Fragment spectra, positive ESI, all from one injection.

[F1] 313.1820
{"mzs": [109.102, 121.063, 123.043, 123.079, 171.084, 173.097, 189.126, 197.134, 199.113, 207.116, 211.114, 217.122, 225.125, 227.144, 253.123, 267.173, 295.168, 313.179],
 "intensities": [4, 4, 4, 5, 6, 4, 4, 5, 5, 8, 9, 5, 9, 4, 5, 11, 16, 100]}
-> Best ion formula, uncertain: C20H25O3+. Retention time: 683 s.
Assigned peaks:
  313.179 = precursor
  295.168 = C20H23O2+ loss of H2O
  267.173 = C19H23O+ loss of CH2O2
  253.123 = C17H17O2+ loss of C3H8O
  227.144 = C16H19O+ loss of C4H6O2
  225.125 = C16H17O+ loss of C4H8O2
  217.122 = C14H17O2+ loss of C6H8O
  211.114 = C15H15O+
  207.116 = C16H15+
  199.113 = C14H15O+
  197.134 = C15H17+
  189.126 = C13H17O+
  173.097 = C12H13O+
  123.079 = C8H11O+
  123.043 = C7H7O2+
  121.063 = C8H9O+
  109.102 = C8H13+

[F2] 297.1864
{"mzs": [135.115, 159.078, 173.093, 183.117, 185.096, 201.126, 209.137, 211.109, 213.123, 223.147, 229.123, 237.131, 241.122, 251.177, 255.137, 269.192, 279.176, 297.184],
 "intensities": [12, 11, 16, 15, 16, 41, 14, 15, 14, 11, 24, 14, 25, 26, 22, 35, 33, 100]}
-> The ion is C20H25O2+. This scan alone may not settle the call. Retention time: 652 s.
Assigned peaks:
  297.184 = precursor
  279.176 = C20H23O+ loss of H2O
  269.192 = C19H25O+ loss of CO
  255.137 = C17H19O2+ loss of C3H6
  251.177 = C19H23+ loss of CH2O2
  241.122 = C16H17O2+ loss of C4H8
  229.123 = C15H17O2+ loss of C5H8
  223.147 = C17H19+ loss of C3H6O2
  201.126 = C14H17O+ loss of C6H8O
  185.096 = C13H13O+
  183.117 = C14H15+
  159.078 = C11H11O+
  135.115 = C10H15+

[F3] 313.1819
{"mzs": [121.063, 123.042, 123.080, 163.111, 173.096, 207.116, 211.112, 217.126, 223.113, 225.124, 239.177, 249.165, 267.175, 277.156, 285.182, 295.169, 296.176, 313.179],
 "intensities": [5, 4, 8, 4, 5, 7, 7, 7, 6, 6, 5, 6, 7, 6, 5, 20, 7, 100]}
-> Best ion formula, uncertain: C20H25O3+. This scan alone may not settle the call. Retention time: 685 s.
Assigned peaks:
  313.179 = precursor
  295.169 = C20H23O2+ loss of H2O
  285.182 = C19H25O2+ loss of CO
  277.156 = C20H21O+ loss of 2 H2O
  267.175 = C19H23O+ loss of CH2O2
  249.165 = C19H21+ loss of CH2O2 + H2O
  239.177 = C18H23+ loss of C2H2O3
  225.124 = C16H17O+ loss of C4H8O2
  223.113 = C16H15O+ loss of C4H10O2
  211.112 = C15H15O+
  207.116 = C16H15+
  173.096 = C12H13O+
  163.111 = C11H15O+
  123.080 = C8H11O+
  123.042 = C7H7O2+
  121.063 = C8H9O+

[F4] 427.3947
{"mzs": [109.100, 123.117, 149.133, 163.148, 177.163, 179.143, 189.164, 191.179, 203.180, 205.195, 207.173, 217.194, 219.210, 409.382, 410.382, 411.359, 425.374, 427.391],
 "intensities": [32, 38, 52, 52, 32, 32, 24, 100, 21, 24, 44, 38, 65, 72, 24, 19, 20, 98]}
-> The ion is C30H51O+. This scan alone may not settle the call. Retention time: 657 s.
Assigned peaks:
  427.391 = precursor
  411.359 = C29H47O+ loss of CH4
  409.382 = C30H49+ loss of H2O
  219.210 = C16H27+
  217.194 = C16H25+
  207.173 = C14H23O+
  205.195 = C15H25+
  203.180 = C15H23+
  191.179 = C14H23+
  189.164 = C14H21+
  179.143 = C12H19O+
  177.163 = C13H21+
  163.148 = C12H19+
  149.133 = C11H17+
  123.117 = C9H15+
  109.100 = C8H13+

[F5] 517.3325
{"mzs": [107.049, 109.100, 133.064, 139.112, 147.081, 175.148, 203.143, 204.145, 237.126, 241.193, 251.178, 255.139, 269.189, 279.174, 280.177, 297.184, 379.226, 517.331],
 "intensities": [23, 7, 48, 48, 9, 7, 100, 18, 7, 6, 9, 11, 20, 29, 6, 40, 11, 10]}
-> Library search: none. Formula candidates: C26H49N2O6S+ 0.08. Retention time: 662 s.

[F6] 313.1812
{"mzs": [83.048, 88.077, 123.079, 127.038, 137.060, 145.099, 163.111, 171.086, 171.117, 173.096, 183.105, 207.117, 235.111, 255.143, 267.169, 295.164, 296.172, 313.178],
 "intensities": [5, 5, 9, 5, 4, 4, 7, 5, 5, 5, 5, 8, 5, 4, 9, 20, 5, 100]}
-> Best ion formula, uncertain: C20H25O3+. This scan alone may not settle the call. Retention time: 672 s.

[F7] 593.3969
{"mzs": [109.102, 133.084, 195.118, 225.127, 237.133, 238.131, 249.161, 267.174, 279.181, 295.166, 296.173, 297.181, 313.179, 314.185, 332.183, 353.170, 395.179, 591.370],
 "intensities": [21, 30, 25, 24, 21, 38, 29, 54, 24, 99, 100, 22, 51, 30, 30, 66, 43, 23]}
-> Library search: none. No confident formula. Small ions: 109.102 C8H13+. Retention time: 651 s.

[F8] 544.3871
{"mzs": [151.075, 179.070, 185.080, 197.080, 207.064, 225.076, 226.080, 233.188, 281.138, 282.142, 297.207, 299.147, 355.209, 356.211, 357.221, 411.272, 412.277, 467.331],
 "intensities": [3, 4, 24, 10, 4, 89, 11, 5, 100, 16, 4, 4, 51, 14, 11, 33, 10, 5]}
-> Best ion formula, uncertain: C29H54NO8+. Retention time: 693 s.
Assigned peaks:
  467.331 = C27H47O6+ loss of C2H7NO2
  411.272 = C23H39O6+
  355.209 = C19H31O6+
  281.138 = C15H21O5+
  233.188 = C16H25O+
  225.076 = C11H13O5+
  197.080 = C10H13O4+
  185.080 = C9H13O4+

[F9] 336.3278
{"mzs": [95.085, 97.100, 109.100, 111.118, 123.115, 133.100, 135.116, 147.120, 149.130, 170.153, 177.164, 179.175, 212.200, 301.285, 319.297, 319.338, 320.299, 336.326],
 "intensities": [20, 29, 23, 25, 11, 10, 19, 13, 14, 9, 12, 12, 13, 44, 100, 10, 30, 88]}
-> Tentatively the lipid FA 22:2 amide (C22H41NO, [M+H]+). Retention time: 651 s.
Assigned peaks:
  336.326 = precursor
  319.297 = C22H39O+ loss of NH3
  301.285 = C22H37+ loss of H2O + NH3
  212.200 = C13H26NO+
  177.164 = C13H21+
  170.153 = C10H20NO+
  135.116 = C10H15+
  133.100 = C10H13+
  123.115 = C9H15+
  111.118 = C8H15+
  109.100 = C8H13+
  97.100 = C7H13+
  95.085 = C7H11+

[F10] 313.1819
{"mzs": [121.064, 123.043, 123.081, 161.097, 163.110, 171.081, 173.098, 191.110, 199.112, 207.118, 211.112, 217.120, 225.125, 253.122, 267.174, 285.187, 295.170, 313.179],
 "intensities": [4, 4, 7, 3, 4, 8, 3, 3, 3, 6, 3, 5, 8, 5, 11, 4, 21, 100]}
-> Best ion formula, uncertain: C20H25O3+. Retention time: 690 s.
Assigned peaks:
  313.179 = precursor
  295.170 = C20H23O2+ loss of H2O
  285.187 = C19H25O2+ loss of CO
  267.174 = C19H23O+ loss of CH2O2
  253.122 = C17H17O2+ loss of C3H8O
  225.125 = C16H17O+ loss of C4H8O2
  217.120 = C14H17O2+ loss of C6H8O
  211.112 = C15H15O+
  207.118 = C16H15+
  199.112 = C14H15O+
  171.081 = C12H11O+
  163.110 = C11H15O+
  161.097 = C11H13O+
  123.081 = C8H11O+
  123.043 = C7H7O2+
  121.064 = C8H9O+

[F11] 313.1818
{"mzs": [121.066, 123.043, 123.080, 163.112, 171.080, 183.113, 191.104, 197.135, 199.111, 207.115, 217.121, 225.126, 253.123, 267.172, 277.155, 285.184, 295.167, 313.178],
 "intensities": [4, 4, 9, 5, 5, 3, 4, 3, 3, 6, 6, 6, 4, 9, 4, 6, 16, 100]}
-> The ion is C20H25O3+. This scan alone may not settle the call. Retention time: 691 s.
Assigned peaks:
  313.178 = precursor
  295.167 = C20H23O2+ loss of H2O
  285.184 = C19H25O2+ loss of CO
  277.155 = C20H21O+ loss of 2 H2O
  267.172 = C19H23O+ loss of CH2O2
  253.123 = C17H17O2+ loss of C3H8O
  225.126 = C16H17O+ loss of C4H8O2
  217.121 = C14H17O2+ loss of C6H8O
  207.115 = C16H15+
  199.111 = C14H15O+
  191.104 = C12H15O2+
  171.080 = C12H11O+
  163.112 = C11H15O+
  123.080 = C8H11O+
  123.043 = C7H7O2+
  121.066 = C8H9O+

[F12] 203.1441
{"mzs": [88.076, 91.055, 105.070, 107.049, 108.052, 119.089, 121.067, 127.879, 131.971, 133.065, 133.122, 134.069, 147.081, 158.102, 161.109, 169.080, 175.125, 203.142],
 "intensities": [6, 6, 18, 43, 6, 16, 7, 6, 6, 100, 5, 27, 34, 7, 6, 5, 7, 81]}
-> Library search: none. Formula candidates: C14H19O+ 0.78. If C14H19O+: main product ions: 147.081 C10H11O+, 133.065 C9H9O+, 107.049 C7H7O+, 105.070 C8H9+, 91.055 C7H7+. Precursor loses C4H8 to 147.081. Retention time: 660 s.

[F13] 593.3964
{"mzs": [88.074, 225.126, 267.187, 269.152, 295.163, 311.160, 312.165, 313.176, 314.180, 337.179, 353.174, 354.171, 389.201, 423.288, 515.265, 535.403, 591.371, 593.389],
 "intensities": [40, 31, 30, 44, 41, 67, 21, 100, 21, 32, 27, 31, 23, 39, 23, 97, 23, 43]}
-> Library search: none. No confident formula. Small ions: 88.074 C4H10NO+. Retention time: 659 s.

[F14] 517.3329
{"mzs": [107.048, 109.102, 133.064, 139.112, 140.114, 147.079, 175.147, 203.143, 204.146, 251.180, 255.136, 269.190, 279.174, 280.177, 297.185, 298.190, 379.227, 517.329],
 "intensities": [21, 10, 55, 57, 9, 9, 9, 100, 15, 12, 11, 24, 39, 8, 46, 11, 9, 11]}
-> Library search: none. Formula candidates: C26H49N2O6S+ 0.27. Small ions: 109.102 C8H13+. Retention time: 652 s.

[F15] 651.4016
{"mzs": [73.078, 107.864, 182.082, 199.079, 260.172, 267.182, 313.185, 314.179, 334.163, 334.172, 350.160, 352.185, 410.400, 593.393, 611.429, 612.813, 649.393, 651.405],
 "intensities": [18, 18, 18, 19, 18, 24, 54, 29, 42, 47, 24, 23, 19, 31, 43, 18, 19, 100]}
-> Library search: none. No confident formula. Small ions: 73.078 C3H9N2+. Retention time: 692 s.

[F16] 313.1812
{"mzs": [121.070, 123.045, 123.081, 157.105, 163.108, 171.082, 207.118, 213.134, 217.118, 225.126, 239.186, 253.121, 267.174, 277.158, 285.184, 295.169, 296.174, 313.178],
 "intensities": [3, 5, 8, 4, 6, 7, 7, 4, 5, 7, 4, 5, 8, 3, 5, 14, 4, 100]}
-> Best ion formula, uncertain: C20H25O3+. Retention time: 683 s.
Assigned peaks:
  313.178 = precursor
  295.169 = C20H23O2+ loss of H2O
  285.184 = C19H25O2+ loss of CO
  277.158 = C20H21O+ loss of 2 H2O
  267.174 = C19H23O+ loss of CH2O2
  253.121 = C17H17O2+ loss of C3H8O
  225.126 = C16H17O+ loss of C4H8O2
  207.118 = C16H15+
  171.082 = C12H11O+
  123.081 = C8H11O+
  123.045 = C7H7O2+

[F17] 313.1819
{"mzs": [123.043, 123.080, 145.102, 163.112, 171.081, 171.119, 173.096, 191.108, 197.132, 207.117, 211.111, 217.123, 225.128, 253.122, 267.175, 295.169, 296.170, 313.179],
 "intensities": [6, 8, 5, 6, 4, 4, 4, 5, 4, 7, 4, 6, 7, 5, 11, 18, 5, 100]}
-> Best ion formula, uncertain: C20H25O3+. Retention time: 694 s.
Assigned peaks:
  313.179 = precursor
  295.169 = C20H23O2+ loss of H2O
  267.175 = C19H23O+ loss of CH2O2
  253.122 = C17H17O2+ loss of C3H8O
  225.128 = C16H17O+ loss of C4H8O2
  217.123 = C14H17O2+ loss of C6H8O
  211.111 = C15H15O+
  207.117 = C16H15+
  197.132 = C15H17+
  191.108 = C12H15O2+
  173.096 = C12H13O+
  171.081 = C12H11O+
  163.112 = C11H15O+
  145.102 = C11H13+
  123.080 = C8H11O+
  123.043 = C7H7O2+

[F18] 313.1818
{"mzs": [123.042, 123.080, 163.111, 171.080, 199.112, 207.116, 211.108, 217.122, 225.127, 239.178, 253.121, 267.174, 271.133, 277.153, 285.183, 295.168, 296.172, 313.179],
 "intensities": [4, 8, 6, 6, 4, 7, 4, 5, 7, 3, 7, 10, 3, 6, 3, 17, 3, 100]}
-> Best ion formula, uncertain: C20H25O3+. Retention time: 689 s.
Assigned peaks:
  313.179 = precursor
  295.168 = C20H23O2+ loss of H2O
  285.183 = C19H25O2+ loss of CO
  271.133 = C17H19O3+ loss of C3H6
  267.174 = C19H23O+ loss of CH2O2
  253.121 = C17H17O2+ loss of C3H8O
  239.178 = C18H23+ loss of C2H2O3
  225.127 = C16H17O+ loss of C4H8O2
  217.122 = C14H17O2+ loss of C6H8O
  207.116 = C16H15+
  199.112 = C14H15O+
  171.080 = C12H11O+
  163.111 = C11H15O+
  123.080 = C8H11O+
  123.042 = C7H7O2+

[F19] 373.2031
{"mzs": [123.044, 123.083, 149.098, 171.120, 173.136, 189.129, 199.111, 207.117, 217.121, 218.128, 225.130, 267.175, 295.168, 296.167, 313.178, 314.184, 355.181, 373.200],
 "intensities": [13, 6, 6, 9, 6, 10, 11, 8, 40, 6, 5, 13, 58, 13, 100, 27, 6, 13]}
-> Likely formula C22H28O5 ([M+H]+, ion C22H29O5+). Retention time: 679 s.
Assigned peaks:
  373.200 = precursor
  313.178 = C20H25O3+ loss of C2H4O2
  295.168 = C20H23O2+ loss of C2H6O3
  267.175 = C19H23O+
  217.121 = C14H17O2+
  207.117 = C16H15+
  199.111 = C14H15O+
  189.129 = C13H17O+
  123.044 = C7H7O2+

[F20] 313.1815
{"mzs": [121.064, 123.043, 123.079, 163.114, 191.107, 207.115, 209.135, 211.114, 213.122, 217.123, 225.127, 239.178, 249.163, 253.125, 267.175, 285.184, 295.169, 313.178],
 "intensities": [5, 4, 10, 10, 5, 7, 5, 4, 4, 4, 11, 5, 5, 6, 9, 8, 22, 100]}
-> Best ion formula, uncertain: C20H25O3+. Retention time: 682 s.
Assigned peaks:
  313.178 = precursor
  295.169 = C20H23O2+ loss of H2O
  285.184 = C19H25O2+ loss of CO
  267.175 = C19H23O+ loss of CH2O2
  253.125 = C17H17O2+ loss of C3H8O
  249.163 = C19H21+ loss of CH2O2 + H2O
  239.178 = C18H23+ loss of C2H2O3
  225.127 = C16H17O+ loss of C4H8O2
  217.123 = C14H17O2+ loss of C6H8O
  207.115 = C16H15+
  191.107 = C12H15O2+
  123.079 = C8H11O+
  123.043 = C7H7O2+
  121.064 = C8H9O+

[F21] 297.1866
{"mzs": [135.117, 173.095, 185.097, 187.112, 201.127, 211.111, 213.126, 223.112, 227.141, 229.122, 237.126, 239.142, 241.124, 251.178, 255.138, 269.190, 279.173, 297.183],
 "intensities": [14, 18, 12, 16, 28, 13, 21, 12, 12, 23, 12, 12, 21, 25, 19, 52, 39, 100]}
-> The ion is C20H25O2+. This scan alone may not settle the call. Retention time: 668 s.
Assigned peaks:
  297.183 = precursor
  279.173 = C20H23O+ loss of H2O
  269.190 = C19H25O+ loss of CO
  255.138 = C17H19O2+ loss of C3H6
  251.178 = C19H23+ loss of CH2O2
  241.124 = C16H17O2+ loss of C4H8
  239.142 = C17H19O+ loss of C3H6O
  237.126 = C17H17O+ loss of C3H8O
  229.122 = C15H17O2+ loss of C5H8
  227.141 = C16H19O+ loss of C4H6O
  223.112 = C16H15O+ loss of C4H10O
  213.126 = C15H17O+ loss of C5H8O
  211.111 = C15H15O+ loss of C5H10O
  201.127 = C14H17O+ loss of C6H8O
  187.112 = C13H15O+
  185.097 = C13H13O+
  173.095 = C12H13O+
  135.117 = C10H15+

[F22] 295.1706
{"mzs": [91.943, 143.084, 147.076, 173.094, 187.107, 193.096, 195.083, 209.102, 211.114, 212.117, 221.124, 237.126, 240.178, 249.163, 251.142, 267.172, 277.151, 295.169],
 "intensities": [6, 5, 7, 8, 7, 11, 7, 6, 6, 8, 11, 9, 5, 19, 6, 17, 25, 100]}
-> Best ion formula, uncertain: C20H23O2+. Retention time: 680 s.

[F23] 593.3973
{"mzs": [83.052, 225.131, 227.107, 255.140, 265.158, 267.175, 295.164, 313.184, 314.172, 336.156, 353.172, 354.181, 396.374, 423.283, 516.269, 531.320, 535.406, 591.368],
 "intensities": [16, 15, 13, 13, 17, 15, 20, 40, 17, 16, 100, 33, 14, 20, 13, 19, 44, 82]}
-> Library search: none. No confident formula. Retention time: 656 s.

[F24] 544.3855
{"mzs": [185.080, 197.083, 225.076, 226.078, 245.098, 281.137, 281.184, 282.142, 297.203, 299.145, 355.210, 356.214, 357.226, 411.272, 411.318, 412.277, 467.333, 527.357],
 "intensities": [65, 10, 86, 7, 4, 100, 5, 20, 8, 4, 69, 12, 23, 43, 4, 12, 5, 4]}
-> Best ion formula, uncertain: C29H54NO8+. Retention time: 692 s.
Assigned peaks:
  467.333 = C27H47O6+ loss of C2H7NO2
  411.272 = C23H39O6+
  357.226 = C19H33O6+
  355.210 = C19H31O6+
  297.203 = C17H29O4+
  281.137 = C15H21O5+
  225.076 = C11H13O5+
  185.080 = C9H13O4+

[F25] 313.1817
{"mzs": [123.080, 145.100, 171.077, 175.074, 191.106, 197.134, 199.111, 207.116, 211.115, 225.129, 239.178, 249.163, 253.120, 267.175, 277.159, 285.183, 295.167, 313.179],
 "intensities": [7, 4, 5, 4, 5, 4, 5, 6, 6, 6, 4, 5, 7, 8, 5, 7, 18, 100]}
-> Best ion formula, uncertain: C20H25O3+. Retention time: 684 s.
Assigned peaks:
  313.179 = precursor
  295.167 = C20H23O2+ loss of H2O
  285.183 = C19H25O2+ loss of CO
  277.159 = C20H21O+ loss of 2 H2O
  267.175 = C19H23O+ loss of CH2O2
  253.120 = C17H17O2+ loss of C3H8O
  249.163 = C19H21+ loss of CH2O2 + H2O
  239.178 = C18H23+ loss of C2H2O3
  225.129 = C16H17O+ loss of C4H8O2
  207.116 = C16H15+
  199.111 = C14H15O+
  197.134 = C15H17+
  191.106 = C12H15O2+
  175.074 = C11H11O2+
  145.100 = C11H13+
  123.080 = C8H11O+

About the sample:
Organism or sample type: Euphorbia weberbaueri
Acquired on: Maxis II q-TOF
Study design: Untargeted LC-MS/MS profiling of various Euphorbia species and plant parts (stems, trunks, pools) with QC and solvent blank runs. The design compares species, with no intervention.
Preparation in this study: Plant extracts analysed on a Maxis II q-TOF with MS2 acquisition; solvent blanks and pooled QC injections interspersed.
Title: Various plant parts
Keywords: Euphorbia, LC-MS
